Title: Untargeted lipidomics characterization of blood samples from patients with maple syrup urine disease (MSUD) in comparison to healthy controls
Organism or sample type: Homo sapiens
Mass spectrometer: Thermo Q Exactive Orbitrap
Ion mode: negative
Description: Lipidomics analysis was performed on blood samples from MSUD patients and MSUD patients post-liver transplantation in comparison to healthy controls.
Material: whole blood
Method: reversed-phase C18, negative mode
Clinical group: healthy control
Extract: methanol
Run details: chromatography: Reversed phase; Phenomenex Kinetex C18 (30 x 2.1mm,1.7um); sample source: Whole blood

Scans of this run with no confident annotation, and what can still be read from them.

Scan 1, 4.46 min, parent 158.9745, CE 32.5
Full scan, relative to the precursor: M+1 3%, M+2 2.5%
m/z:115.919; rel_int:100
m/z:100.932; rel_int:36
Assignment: Reads as inorganic or metal-containing ion.

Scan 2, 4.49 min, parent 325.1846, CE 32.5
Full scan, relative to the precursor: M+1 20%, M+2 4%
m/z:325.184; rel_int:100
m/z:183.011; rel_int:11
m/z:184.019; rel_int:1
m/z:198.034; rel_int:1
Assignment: Tentatively 4-dodecan-4-ylbenzenesulfonic acid, CCCCCCCCC(CCC)c1ccc(S(=O)(=O)O)cc1 or a related isomer (C18H30O3S, [M-H]-). Class: Benzene and substituted derivatives.
Peaks:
325.184 precursor
184.019 C8H8O3S-•
183.011 C8H7O3S-
Chance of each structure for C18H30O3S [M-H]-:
4-dodecan-2-ylbenzenesulfonic acid, CCCCCCCCCCC(C)c1ccc(S(=O)(=O)O)cc1 (18%)
4-dodecan-3-ylbenzenesulfonic acid, CCCCCCCCCC(CC)c1ccc(S(=O)(=O)O)cc1 (12%)
4-dodecan-4-ylbenzenesulfonic acid, CCCCCCCCC(CCC)c1ccc(S(=O)(=O)O)cc1 (5%)
4-dodecan-5-ylbenzenesulfonic acid, CCCCCCCC(CCCC)c1ccc(S(=O)(=O)O)cc1 (3%)
not listed (62%)

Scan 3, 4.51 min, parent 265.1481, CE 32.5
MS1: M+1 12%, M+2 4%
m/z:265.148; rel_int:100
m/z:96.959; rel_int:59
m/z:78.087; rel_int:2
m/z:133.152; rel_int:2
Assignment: Tentative composition C12H25O4S-.

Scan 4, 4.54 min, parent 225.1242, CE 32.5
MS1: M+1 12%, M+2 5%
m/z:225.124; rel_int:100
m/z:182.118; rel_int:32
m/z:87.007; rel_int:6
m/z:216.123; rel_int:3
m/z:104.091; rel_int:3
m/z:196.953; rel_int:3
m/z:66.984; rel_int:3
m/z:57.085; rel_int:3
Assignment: C11H17N2O3-; most likely C11H18N2O3 as [M-H]-. No structure assigned.
Peaks:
225.124 precursor
182.118 C10H16NO2-
Chance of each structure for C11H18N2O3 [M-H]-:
pentobarbital, CCCC(C)C1(CC)C(=O)NC(=O)NC1=O (23%)
not listed (77%)

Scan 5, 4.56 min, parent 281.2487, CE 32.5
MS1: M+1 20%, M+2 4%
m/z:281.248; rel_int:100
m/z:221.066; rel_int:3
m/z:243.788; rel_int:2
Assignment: The ion is C18H33O2-. This scan alone may not settle the call.

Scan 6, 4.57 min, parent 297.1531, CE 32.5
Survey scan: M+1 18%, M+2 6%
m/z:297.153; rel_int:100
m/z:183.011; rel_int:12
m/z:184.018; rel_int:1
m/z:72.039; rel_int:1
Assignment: C16H25O3S-; most likely C16H26O3S as [M-H]-. No structure assigned. Class: Benzene and substituted derivatives. This scan alone may not settle the call.
Peaks:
297.153 precursor
183.011 C8H7O3S-
Chance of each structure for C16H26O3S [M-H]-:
4-decan-3-ylbenzenesulfonic acid, CCCCCCCC(CC)c1ccc(S(=O)(=O)O)cc1 (17%)
4-decan-2-ylbenzenesulfonic acid, CCCCCCCCC(C)c1ccc(S(=O)(=O)O)cc1 (6%)
4-decylbenzenesulfonic acid, CCCCCCCCCCc1ccc(S(=O)(=O)O)cc1 (4%)
4-decan-5-ylbenzenesulfonic acid, CCCCCC(CCCC)c1ccc(S(=O)(=O)O)cc1 (4%)
C10-LAS, CCCCCCC(CCC)c1ccc(S(=O)(=O)O)cc1 (3%)
not listed (66%)

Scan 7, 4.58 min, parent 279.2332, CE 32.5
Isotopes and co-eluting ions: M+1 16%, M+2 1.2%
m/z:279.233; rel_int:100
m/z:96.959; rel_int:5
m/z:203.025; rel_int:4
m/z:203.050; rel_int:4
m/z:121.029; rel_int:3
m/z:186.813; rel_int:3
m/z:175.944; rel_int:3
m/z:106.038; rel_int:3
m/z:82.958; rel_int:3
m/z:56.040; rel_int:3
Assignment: Tentative composition C18H31O2-. This scan alone may not settle the call.

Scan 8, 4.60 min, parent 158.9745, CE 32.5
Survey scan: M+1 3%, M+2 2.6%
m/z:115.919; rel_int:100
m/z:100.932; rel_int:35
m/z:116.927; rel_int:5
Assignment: Reads as inorganic or metal-containing ion.

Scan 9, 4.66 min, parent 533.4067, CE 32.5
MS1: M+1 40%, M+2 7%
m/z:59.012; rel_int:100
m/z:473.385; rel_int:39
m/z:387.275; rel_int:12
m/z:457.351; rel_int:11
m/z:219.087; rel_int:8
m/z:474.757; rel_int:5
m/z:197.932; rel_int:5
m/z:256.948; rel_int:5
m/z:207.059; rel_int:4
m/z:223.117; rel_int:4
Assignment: Mass differences fit C2H4O2 to 473.385. Formula candidates: C30H53N4O4-, score 0.15.

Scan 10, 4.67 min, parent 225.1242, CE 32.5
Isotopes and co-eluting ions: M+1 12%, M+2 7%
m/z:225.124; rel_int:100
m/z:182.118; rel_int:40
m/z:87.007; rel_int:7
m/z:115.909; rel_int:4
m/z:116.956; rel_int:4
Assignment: C11H17N2O3-; most likely C11H18N2O3 as [M-H]-. No structure assigned.
Peaks:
225.124 precursor
182.118 C10H16NO2-
Chance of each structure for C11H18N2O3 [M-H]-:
pentobarbital, CCCC(C)C1(CC)C(=O)NC(=O)NC1=O (27%)
not listed (73%)

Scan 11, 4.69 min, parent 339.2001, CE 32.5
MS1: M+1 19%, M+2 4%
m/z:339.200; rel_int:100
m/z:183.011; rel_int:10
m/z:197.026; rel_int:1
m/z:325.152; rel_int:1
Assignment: Tentative composition C19H31O3S-.
Peaks:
339.200 precursor
183.011 C8H7O3S-
Chance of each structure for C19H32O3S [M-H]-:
4-tridecan-3-ylbenzenesulfonic acid, CCCCCCCCCCC(CC)c1ccc(S(=O)(=O)O)cc1 (12%)
4-tridecylbenzenesulfonic acid, CCCCCCCCCCCCCc1ccc(S(=O)(=O)O)cc1 (6%)
not listed (82%)

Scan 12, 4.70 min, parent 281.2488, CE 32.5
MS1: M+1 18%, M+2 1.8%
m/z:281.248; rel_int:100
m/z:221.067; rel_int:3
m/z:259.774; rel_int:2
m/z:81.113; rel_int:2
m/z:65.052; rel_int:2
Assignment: Tentative composition C18H33O2-.

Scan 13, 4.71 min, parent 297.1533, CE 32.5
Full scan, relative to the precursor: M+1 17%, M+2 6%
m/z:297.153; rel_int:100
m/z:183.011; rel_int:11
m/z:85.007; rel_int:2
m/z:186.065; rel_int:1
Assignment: Tentative composition C16H25O3S-.
Peaks:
297.153 precursor
183.011 C8H7O3S-
Chance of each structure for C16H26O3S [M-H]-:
4-decan-3-ylbenzenesulfonic acid, CCCCCCCC(CC)c1ccc(S(=O)(=O)O)cc1 (12%)
not listed (88%)

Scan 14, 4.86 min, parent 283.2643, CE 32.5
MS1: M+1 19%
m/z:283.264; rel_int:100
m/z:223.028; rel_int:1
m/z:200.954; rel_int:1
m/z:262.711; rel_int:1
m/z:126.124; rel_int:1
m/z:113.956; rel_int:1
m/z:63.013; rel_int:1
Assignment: Tentative composition C18H35O2-.

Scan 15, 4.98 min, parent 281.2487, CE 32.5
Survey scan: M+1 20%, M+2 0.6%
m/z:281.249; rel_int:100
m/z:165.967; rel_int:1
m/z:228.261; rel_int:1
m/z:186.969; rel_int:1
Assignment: C18H33O2-; most likely C18H34O2 as [M-H]-. No structure assigned.

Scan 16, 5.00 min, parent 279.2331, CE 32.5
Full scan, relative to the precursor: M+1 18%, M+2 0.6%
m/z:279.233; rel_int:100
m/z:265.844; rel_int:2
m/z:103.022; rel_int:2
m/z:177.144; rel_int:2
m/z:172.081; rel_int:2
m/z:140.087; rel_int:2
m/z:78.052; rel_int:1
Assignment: Tentative composition C18H31O2-.

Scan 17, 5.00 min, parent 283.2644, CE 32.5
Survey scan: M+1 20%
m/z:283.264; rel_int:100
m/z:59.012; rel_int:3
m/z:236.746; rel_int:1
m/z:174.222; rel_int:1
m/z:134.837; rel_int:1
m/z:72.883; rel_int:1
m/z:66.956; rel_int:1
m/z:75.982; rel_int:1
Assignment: C18H35O2-; most likely C18H36O2 as [M-H]-. No structure assigned.
